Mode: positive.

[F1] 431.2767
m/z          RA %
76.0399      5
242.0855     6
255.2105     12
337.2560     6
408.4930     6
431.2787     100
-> Best ion formula, uncertain: C24H40NaO5+. This scan alone may not settle the call. It comes off at 4.7 min.

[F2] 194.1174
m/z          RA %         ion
57.0703      17           C4H9+
58.0655      19           C3H8N+
71.9521      31
95.0856      8            C7H11+
107.0854     3            C8H11+
109.1012     18           C8H13+
111.0806     10           C7H11O+
111.9682     7
112.9783     11
125.0960     5            C8H13O+
129.9789     3
130.9889     14
135.0440     64           C8H7O2+
136.0473     5
149.1328     12
167.1431     9
175.1482     5
194.1173     100          precursor
-> Ion C11H16NO2+, likely [M]+ of C11H16NO2; structure open. (p = 0.80). It comes off at 4.8 min.
Ranked candidates for C11H16NO2 [M]+: 0.46 (4-carboxyphenyl)methyl-trimethylazanium, C[N+](C)(C)Cc1ccc(C(=O)O)cc1; 0.54 other

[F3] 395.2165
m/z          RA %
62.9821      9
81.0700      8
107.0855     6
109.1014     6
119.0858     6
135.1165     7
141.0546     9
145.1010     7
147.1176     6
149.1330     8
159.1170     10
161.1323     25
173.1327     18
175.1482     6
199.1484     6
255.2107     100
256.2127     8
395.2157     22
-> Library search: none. Ranked ion formulas (unconfirmed): C20H31N2O6+ 0.11. By mass alone: 173.1327 C13H17+, 161.1323 C12H17+, 159.1170 C12H15+, 145.1010 C11H13+, 141.0546 C7H9O3+, 135.1165 C10H15+, 119.0858 C9H11+, 109.1014 C8H13+, 107.0855 C8H11+, 81.0700 C6H9+. It comes off at 4.8 min.

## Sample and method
Organism: Rattus
Instrument: Q Exactive
Preparation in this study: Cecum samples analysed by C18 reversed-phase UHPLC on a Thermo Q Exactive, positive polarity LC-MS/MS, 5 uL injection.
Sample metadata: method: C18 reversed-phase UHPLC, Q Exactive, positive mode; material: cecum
Project: SEED - Rat Cecum
Accession: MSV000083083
